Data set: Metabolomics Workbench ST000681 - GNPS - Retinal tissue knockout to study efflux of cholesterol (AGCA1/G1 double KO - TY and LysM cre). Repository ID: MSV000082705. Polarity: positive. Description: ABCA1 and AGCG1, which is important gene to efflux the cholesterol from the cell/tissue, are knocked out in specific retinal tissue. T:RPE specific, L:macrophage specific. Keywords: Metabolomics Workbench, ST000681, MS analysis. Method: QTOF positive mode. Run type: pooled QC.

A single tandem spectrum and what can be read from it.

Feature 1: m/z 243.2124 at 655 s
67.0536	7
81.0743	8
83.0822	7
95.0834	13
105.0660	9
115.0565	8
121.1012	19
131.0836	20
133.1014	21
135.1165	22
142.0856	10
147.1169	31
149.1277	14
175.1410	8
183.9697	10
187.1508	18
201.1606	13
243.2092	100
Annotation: Ion formula probably C18H27+.
